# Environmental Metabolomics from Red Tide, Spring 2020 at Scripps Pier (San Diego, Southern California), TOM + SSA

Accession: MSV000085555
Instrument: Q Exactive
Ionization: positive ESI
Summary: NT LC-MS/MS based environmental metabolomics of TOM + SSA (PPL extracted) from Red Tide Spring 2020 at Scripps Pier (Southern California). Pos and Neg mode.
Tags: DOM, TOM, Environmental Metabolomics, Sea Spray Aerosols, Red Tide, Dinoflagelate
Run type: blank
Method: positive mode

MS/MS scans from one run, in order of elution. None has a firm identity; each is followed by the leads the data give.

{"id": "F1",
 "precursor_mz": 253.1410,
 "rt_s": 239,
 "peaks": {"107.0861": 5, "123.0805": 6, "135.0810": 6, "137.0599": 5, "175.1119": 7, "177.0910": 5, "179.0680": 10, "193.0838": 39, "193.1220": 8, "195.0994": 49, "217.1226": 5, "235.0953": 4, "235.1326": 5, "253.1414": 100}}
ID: Ion C12H22NaO4+, likely [M+Na]+ of C12H22O4; structure open. Estimated probability 0.73.
Annotated peaks: m/z 107.0861 C8H11+ | m/z 123.0805 C8H11O+ | m/z 135.0810 C9H11O+ | m/z 137.0599 C8H9O2+ | m/z 175.1119 C12H15O+ (loss of H7NaO3) | m/z 179.0680 C8H12NaO3+ (loss of C4H10O) | m/z 193.0838 C9H14NaO3+ (loss of C3H8O) | m/z 193.1220 C12H17O2+ (loss of H5NaO2) | m/z 195.0994 C9H16NaO3+ (loss of C3H6O) | m/z 253.1414 C12H22NaO4+ (precursor)

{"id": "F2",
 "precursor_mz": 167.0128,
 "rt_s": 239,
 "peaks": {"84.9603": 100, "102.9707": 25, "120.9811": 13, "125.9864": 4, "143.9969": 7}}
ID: Reads as inorganic or metal-containing ion. Estimated probability 0.80.

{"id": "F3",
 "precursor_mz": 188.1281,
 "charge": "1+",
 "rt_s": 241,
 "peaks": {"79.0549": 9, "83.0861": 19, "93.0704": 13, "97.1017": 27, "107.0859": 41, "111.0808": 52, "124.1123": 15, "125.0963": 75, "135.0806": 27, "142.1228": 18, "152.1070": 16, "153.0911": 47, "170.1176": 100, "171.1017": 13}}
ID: [M+H]+ of C9H17NO3; best candidate, uncertain: 9-amino-9-oxononanoic acid, NC(=O)CCCCCCCC(=O)O. Class: Fatty Acyls. Estimated probability 0.53.
Annotated peaks: m/z 79.0549 C6H7+ | m/z 83.0861 C6H11+ | m/z 93.0704 C7H9+ (loss of C2H9NO3) | m/z 97.1017 C7H13+ (loss of C2H5NO3) | m/z 107.0859 C8H11+ (loss of CH7NO3) | m/z 111.0808 C7H11O+ (loss of C2H7NO2) | m/z 124.1123 C8H14N+ (loss of CH2O2 + H2O) | m/z 125.0963 C8H13O+ (loss of CH5NO2) | m/z 135.0806 C9H11O+ (loss of 2 H2O + NH3) | m/z 142.1228 C8H16NO+ (loss of CH2O2) | m/z 152.1070 C9H14NO+ (loss of 2 H2O) | m/z 153.0911 C9H13O2+ (loss of H2O + NH3) | m/z 170.1176 C9H16NO2+ (loss of H2O) | m/z 171.1017 C9H15O3+ (loss of NH3)
Ranked candidates for C9H17NO3 [M+H]+: 9-amino-9-oxononanoic acid, NC(=O)CCCCCCCC(=O)O, p=53% | 8-amino-7-oxononanoic acid, CC(N)C(=O)CCCCCC(=O)O, p=7% | 8-amino-2-methyl-8-oxooctanoic acid, CC(CCCCCC(N)=O)C(=O)O, p=5% | none of these, p=35%

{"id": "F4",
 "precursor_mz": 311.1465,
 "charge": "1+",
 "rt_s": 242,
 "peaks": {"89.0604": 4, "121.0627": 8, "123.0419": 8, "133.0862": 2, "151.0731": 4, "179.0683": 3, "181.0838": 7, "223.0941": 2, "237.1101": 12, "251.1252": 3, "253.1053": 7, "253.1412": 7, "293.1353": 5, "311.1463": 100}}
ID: Ion formula probably C14H24NaO6+. Estimated probability 0.86.
Annotated peaks: m/z 89.0604 C4H9O2+ | m/z 121.0627 C6H10NaO+ | m/z 123.0419 C5H8NaO2+ | m/z 133.0862 C6H13O3+ | m/z 151.0731 C7H12NaO2+ | m/z 179.0683 C8H12NaO3+ | m/z 181.0838 C8H14NaO3+ | m/z 223.0941 C10H16NaO4+ (loss of C4H8O2) | m/z 237.1101 C11H18NaO4+ (loss of C3H6O2) | m/z 253.1053 C11H18NaO5+ (loss of C3H6O) | m/z 253.1412 C12H22NaO4+ (loss of C2H2O2) | m/z 311.1463 C14H24NaO6+ (precursor)

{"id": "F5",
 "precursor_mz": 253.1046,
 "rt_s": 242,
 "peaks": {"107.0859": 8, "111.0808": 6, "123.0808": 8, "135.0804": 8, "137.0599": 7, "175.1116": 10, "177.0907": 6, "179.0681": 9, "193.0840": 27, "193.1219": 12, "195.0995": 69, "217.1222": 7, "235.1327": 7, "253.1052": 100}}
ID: Ion C11H18NaO5+, likely [M+Na]+ of C11H18O5; structure open. Estimated probability 0.82.
Annotated peaks: m/z 107.0859 C8H11+ | m/z 111.0808 C7H11O+ | m/z 123.0808 C8H11O+ | m/z 135.0804 C9H11O+ | m/z 137.0599 C8H9O2+ | m/z 177.0907 C11H13O2+ (loss of H5NaO3) | m/z 179.0681 C8H12NaO3+ (loss of C3H6O2) | m/z 193.0840 C9H14NaO3+ (loss of C2H4O2) | m/z 195.0995 C9H16NaO3+ (loss of C2H2O2) | m/z 253.1052 C11H18NaO5+ (precursor)

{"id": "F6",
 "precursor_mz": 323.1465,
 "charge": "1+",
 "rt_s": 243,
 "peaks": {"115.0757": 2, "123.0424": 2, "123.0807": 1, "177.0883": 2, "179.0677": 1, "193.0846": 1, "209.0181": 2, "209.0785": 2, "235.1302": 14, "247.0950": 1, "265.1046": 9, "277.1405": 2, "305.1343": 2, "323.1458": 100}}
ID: Ion C15H24NaO6+, likely [M+Na]+ of C15H24O6; structure open.

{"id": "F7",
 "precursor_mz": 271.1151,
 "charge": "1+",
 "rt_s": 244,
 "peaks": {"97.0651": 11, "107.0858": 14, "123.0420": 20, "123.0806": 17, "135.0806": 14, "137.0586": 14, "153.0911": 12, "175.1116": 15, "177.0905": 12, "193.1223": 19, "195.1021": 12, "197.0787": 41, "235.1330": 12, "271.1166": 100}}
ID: Ion formula probably C11H20NaO6+. Estimated probability 0.63.
Annotated peaks: m/z 97.0651 C6H9O+ | m/z 107.0858 C8H11+ | m/z 123.0420 C5H8NaO2+ | m/z 123.0806 C8H11O+ | m/z 135.0806 C9H11O+ | m/z 137.0586 C6H10NaO2+ | m/z 153.0911 C9H13O2+ | m/z 195.1021 C11H15O3+ (loss of H5NaO3) | m/z 197.0787 C8H14NaO4+ (loss of C3H6O2) | m/z 271.1166 C11H20NaO6+ (precursor)

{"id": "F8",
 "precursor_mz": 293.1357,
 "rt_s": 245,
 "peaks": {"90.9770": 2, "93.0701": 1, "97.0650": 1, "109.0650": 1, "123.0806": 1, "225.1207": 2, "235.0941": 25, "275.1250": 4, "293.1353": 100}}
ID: Ion C14H22NaO5+, likely [M+Na]+ of C14H22O5; structure open. Estimated probability 0.79.
Annotated peaks: m/z 93.0701 C7H9+ | m/z 97.0650 C6H9O+ | m/z 109.0650 C7H9O+ | m/z 123.0806 C8H11O+ | m/z 235.0941 C11H16NaO4+ (loss of C3H6O) | m/z 293.1353 C14H22NaO5+ (precursor)

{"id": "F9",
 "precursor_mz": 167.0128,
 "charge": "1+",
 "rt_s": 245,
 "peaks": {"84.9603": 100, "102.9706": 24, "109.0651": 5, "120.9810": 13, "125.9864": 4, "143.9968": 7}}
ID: Reads as inorganic or metal-containing ion. Estimated probability 0.80.

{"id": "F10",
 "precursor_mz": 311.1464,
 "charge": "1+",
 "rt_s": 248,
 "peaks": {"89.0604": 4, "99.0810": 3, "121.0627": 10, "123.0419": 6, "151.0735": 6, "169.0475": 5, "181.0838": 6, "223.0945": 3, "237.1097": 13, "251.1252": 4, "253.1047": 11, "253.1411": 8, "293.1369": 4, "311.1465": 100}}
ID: Ion C14H24NaO6+, likely [M+Na]+ of C14H24O6; structure open. Estimated probability 0.82.
Annotated peaks: m/z 89.0604 C4H9O2+ | m/z 99.0810 C6H11O+ | m/z 121.0627 C6H10NaO+ | m/z 123.0419 C5H8NaO2+ | m/z 151.0735 C7H12NaO2+ | m/z 169.0475 C6H10NaO4+ | m/z 181.0838 C8H14NaO3+ | m/z 223.0945 C10H16NaO4+ (loss of C4H8O2) | m/z 237.1097 C11H18NaO4+ (loss of C3H6O2) | m/z 253.1047 C11H18NaO5+ (loss of C3H6O) | m/z 253.1411 C12H22NaO4+ (loss of C2H2O2) | m/z 293.1369 C14H22NaO5+ (loss of H2O) | m/z 311.1465 C14H24NaO6+ (precursor)

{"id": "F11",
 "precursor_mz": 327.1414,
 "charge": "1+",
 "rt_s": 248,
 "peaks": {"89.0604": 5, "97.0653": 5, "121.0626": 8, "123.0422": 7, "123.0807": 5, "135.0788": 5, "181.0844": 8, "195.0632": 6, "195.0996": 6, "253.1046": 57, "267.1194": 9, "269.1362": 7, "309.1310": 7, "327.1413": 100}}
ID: Ion C14H24NaO7+, likely [M+Na]+ of C14H24O7; structure open. Estimated probability 0.90.
Annotated peaks: m/z 89.0604 C4H9O2+ | m/z 97.0653 C6H9O+ | m/z 121.0626 C6H10NaO+ | m/z 123.0422 C5H8NaO2+ | m/z 123.0807 C8H11O+ | m/z 135.0788 C7H12NaO+ | m/z 181.0844 C8H14NaO3+ | m/z 195.0632 C8H12NaO4+ | m/z 195.0996 C9H16NaO3+ | m/z 253.1046 C11H18NaO5+ (loss of C3H6O2) | m/z 269.1362 C12H22NaO5+ (loss of C2H2O2) | m/z 309.1310 C14H22NaO6+ (loss of H2O) | m/z 327.1413 C14H24NaO7+ (precursor)

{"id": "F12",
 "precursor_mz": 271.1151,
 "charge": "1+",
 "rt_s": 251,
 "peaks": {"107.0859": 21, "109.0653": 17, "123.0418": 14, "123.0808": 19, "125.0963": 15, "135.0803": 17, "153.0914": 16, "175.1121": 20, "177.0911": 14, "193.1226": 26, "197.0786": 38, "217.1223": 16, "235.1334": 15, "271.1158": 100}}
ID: Ion formula probably C11H20NaO6+. A better scan would help confirm this. Estimated probability 0.71.
Annotated peaks: m/z 107.0859 C8H11+ | m/z 109.0653 C7H9O+ | m/z 123.0418 C5H8NaO2+ | m/z 123.0808 C8H11O+ | m/z 125.0963 C8H13O+ | m/z 135.0803 C9H11O+ | m/z 153.0914 C9H13O2+ | m/z 177.0911 C11H13O2+ (loss of H7NaO4) | m/z 197.0786 C8H14NaO4+ (loss of C3H6O2) | m/z 271.1158 C11H20NaO6+ (precursor)

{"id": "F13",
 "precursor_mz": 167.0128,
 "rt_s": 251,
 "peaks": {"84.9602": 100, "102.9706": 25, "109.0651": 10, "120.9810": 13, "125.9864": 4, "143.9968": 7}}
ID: Reads as inorganic or metal-containing ion. Estimated probability 0.80.

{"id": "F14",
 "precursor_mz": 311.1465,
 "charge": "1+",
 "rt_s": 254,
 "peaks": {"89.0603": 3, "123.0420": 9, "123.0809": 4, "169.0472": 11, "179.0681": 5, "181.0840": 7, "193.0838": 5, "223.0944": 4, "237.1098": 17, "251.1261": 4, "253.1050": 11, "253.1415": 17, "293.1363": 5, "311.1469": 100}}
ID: Ion C14H24NaO6+, likely [M+Na]+ of C14H24O6; structure open. Estimated probability 0.83.
Annotated peaks: m/z 89.0603 C4H9O2+ | m/z 123.0420 C5H8NaO2+ | m/z 123.0809 C8H11O+ | m/z 169.0472 C6H10NaO4+ | m/z 179.0681 C8H12NaO3+ | m/z 181.0840 C8H14NaO3+ | m/z 193.0838 C9H14NaO3+ | m/z 223.0944 C10H16NaO4+ (loss of C4H8O2) | m/z 237.1098 C11H18NaO4+ (loss of C3H6O2) | m/z 251.1261 C12H20NaO4+ (loss of C2H4O2) | m/z 253.1050 C11H18NaO5+ (loss of C3H6O) | m/z 253.1415 C12H22NaO4+ (loss of C2H2O2) | m/z 293.1363 C14H22NaO5+ (loss of H2O) | m/z 311.1469 C14H24NaO6+ (precursor)

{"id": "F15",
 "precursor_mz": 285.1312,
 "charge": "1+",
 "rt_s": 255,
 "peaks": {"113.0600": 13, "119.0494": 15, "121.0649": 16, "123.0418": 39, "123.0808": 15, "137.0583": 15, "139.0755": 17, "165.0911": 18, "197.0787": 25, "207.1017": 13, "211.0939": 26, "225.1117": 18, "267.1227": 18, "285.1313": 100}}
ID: Ion formula probably C12H22NaO6+. This ion alone may not settle the call. Estimated probability 0.77.
Annotated peaks: m/z 113.0600 C6H9O2+ | m/z 119.0494 C8H7O+ | m/z 121.0649 C8H9O+ | m/z 123.0418 C5H8NaO2+ | m/z 123.0808 C8H11O+ | m/z 137.0583 C6H10NaO2+ | m/z 139.0755 C8H11O2+ | m/z 165.0911 C10H13O2+ | m/z 197.0787 C8H14NaO4+ (loss of C4H8O2) | m/z 207.1017 C12H15O3+ (loss of H7NaO3) | m/z 211.0939 C9H16NaO4+ (loss of C3H6O2) | m/z 285.1313 C12H22NaO6+ (precursor)

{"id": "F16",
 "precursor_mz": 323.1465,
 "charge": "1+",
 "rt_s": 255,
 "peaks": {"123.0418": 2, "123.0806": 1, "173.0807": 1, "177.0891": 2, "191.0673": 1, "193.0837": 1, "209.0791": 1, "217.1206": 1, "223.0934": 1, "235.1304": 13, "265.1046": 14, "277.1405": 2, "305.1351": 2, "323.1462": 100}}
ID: Ion C15H24NaO6+, likely [M+Na]+ of C15H24O6; structure open.

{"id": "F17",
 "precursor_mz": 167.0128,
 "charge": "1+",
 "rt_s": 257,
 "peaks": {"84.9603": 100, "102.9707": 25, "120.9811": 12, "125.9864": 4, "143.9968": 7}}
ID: Reads as inorganic or metal-containing ion. Estimated probability 0.80.

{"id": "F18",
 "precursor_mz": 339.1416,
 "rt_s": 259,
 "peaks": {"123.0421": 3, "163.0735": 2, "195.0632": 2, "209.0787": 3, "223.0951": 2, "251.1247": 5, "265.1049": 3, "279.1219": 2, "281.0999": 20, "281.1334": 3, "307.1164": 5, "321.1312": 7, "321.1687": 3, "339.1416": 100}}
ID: Ion C15H24NaO7+, likely [M+Na]+ of C15H24O7; structure open. Estimated probability 0.88.
Annotated peaks: m/z 123.0421 C5H8NaO2+ | m/z 163.0735 C8H12NaO2+ | m/z 195.0632 C8H12NaO4+ | m/z 209.0787 C9H14NaO4+ | m/z 223.0951 C10H16NaO4+ | m/z 265.1049 C12H18NaO5+ (loss of C3H6O2) | m/z 279.1219 C13H20NaO5+ (loss of C2H4O2) | m/z 281.0999 C12H18NaO6+ (loss of C3H6O) | m/z 307.1164 C14H20NaO6+ (loss of CH4O) | m/z 321.1312 C15H22NaO6+ (loss of H2O) | m/z 339.1416 C15H24NaO7+ (precursor)

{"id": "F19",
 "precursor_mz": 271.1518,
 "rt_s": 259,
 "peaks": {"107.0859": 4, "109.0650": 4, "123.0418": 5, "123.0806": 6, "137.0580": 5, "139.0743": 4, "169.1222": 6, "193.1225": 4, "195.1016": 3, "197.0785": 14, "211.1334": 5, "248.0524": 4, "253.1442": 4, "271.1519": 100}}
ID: Ion C12H24NaO5+, likely [M+Na]+ of C12H24O5; structure open. Estimated probability 0.79.
Annotated peaks: m/z 107.0859 C8H11+ | m/z 109.0650 C7H9O+ | m/z 123.0418 C5H8NaO2+ | m/z 123.0806 C8H11O+ | m/z 137.0580 C6H10NaO2+ | m/z 139.0743 C6H12NaO2+ | m/z 169.1222 C10H17O2+ | m/z 193.1225 C12H17O2+ (loss of H7NaO3) | m/z 197.0785 C8H14NaO4+ (loss of C4H10O) | m/z 211.1334 C12H19O3+ (loss of H5NaO2) | m/z 271.1519 C12H24NaO5+ (precursor)

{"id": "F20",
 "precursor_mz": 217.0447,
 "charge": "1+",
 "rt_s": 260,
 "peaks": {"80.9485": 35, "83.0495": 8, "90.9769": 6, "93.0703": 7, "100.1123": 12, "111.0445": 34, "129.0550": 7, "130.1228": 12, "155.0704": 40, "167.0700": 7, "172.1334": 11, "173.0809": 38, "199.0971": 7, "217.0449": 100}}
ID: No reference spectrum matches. Formula: undetermined.

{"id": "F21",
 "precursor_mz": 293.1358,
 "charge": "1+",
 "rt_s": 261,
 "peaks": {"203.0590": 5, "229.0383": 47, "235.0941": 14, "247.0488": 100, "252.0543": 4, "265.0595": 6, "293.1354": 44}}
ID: Composition C14H22NaO5+; not identified further. A better scan would help confirm this. Much of the strong signal is not assigned to this ion.

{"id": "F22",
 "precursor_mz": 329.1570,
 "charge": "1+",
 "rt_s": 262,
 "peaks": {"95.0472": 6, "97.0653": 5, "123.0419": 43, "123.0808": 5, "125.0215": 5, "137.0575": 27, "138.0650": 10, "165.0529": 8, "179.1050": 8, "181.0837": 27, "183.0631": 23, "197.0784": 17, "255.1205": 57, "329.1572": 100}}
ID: Ion C14H26NaO7+, likely [M+Na]+ of C14H26O7; structure open. Estimated probability 0.80.
Annotated peaks: m/z 95.0472 C4H8NaO+ | m/z 97.0653 C6H9O+ | m/z 123.0419 C5H8NaO2+ | m/z 123.0808 C8H11O+ | m/z 125.0215 C4H6NaO3+ | m/z 137.0575 C6H10NaO2+ | m/z 165.0529 C7H10NaO3+ | m/z 179.1050 C9H16NaO2+ | m/z 181.0837 C8H14NaO3+ | m/z 183.0631 C7H12NaO4+ | m/z 197.0784 C8H14NaO4+ | m/z 255.1205 C11H20NaO5+ (loss of C3H6O2) | m/z 329.1572 C14H26NaO7+ (precursor)

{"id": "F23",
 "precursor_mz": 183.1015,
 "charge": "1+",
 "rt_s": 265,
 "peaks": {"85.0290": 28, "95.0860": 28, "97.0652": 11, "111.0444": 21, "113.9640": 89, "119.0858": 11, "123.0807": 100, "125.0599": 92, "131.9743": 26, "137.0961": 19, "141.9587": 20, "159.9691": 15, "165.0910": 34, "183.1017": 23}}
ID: Ion C10H15O3+, likely [M+H]+ of C10H14O3; structure open. Estimated probability 0.81.
Annotated peaks: m/z 85.0290 C4H5O2+ (loss of C6H10O) | m/z 95.0860 C7H11+ (loss of C3H4O3) | m/z 97.0652 C6H9O+ (loss of C4H6O2) | m/z 111.0444 C6H7O2+ (loss of C4H8O) | m/z 119.0858 C9H11+ (loss of CH2O2 + H2O) | m/z 123.0807 C8H11O+ (loss of C2H4O2) | m/z 125.0599 C7H9O2+ (loss of C3H6O) | m/z 137.0961 C9H13O+ (loss of CH2O2) | m/z 165.0910 C10H13O2+ (loss of H2O) | m/z 183.1017 C10H15O3+ (precursor)

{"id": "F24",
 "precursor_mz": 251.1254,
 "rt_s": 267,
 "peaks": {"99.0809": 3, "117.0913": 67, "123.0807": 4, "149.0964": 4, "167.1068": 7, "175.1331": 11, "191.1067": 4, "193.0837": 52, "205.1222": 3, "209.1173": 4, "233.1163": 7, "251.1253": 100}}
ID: Ion C12H20NaO4+, likely [M+Na]+ of C12H20O4; structure open. Estimated probability 0.82.
Annotated peaks: m/z 99.0809 C6H11O+ | m/z 117.0913 C6H13O2+ | m/z 123.0807 C8H11O+ | m/z 149.0964 C10H13O+ | m/z 167.1068 C10H15O2+ (loss of C2H5NaO2) | m/z 175.1331 C9H19O3+ (loss of C3HNaO) | m/z 191.1067 C12H15O2+ (loss of H5NaO2) | m/z 193.0837 C9H14NaO3+ (loss of C3H6O) | m/z 209.1173 C12H17O3+ (loss of H3NaO) | m/z 233.1163 C12H18NaO3+ (loss of H2O) | m/z 251.1253 C12H20NaO4+ (precursor)

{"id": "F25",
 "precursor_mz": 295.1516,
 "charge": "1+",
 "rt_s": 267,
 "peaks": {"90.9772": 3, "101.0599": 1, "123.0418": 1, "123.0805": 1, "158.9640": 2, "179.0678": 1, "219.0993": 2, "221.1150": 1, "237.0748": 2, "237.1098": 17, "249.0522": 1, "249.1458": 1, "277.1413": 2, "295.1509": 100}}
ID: Ion formula probably C14H24NaO5+. Estimated probability 0.64.
Annotated peaks: m/z 101.0599 C5H9O2+ | m/z 123.0418 C5H8NaO2+ | m/z 123.0805 C8H11O+ | m/z 179.0678 C8H12NaO3+ | m/z 219.0993 C11H16NaO3+ (loss of C3H8O2) | m/z 221.1150 C11H18NaO3+ (loss of C3H6O2) | m/z 237.0748 C10H14NaO5+ (loss of C4H10) | m/z 237.1098 C11H18NaO4+ (loss of C3H6O) | m/z 277.1413 C14H22NaO4+ (loss of H2O) | m/z 295.1509 C14H24NaO5+ (precursor)

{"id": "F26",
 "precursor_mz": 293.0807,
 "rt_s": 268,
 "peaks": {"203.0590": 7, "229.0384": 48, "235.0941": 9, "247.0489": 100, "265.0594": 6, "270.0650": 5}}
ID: Reads as metal adduct ion. Estimated probability 0.62.

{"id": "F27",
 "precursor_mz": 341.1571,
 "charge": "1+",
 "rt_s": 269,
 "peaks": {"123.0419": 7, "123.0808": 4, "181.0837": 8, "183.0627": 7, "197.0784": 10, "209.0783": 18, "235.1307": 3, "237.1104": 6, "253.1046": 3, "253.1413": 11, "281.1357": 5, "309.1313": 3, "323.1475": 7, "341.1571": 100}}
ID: Ion formula probably C15H26NaO7+. Estimated probability 0.60.
Annotated peaks: m/z 123.0419 C5H8NaO2+ | m/z 123.0808 C8H11O+ | m/z 181.0837 C8H14NaO3+ | m/z 183.0627 C7H12NaO4+ | m/z 197.0784 C8H14NaO4+ | m/z 209.0783 C9H14NaO4+ | m/z 235.1307 C12H20NaO3+ | m/z 237.1104 C11H18NaO4+ | m/z 253.1046 C11H18NaO5+ (loss of C4H8O2) | m/z 253.1413 C12H22NaO4+ (loss of C3H4O3) | m/z 309.1313 C14H22NaO6+ (loss of CH4O) | m/z 323.1475 C15H24NaO6+ (loss of H2O) | m/z 341.1571 C15H26NaO7+ (precursor)

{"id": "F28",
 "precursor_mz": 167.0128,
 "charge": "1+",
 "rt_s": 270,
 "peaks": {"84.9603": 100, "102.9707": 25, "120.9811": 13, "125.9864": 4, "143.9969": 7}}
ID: Reads as inorganic or metal-containing ion. Estimated probability 0.80.

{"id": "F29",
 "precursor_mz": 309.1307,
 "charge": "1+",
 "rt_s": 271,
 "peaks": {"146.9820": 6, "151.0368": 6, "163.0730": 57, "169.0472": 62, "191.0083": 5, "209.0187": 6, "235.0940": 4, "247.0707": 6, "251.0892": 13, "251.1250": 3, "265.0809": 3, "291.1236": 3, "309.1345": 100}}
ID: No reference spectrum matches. Formula: undetermined. Neutral losses: C6H10O4 to 163.0730.
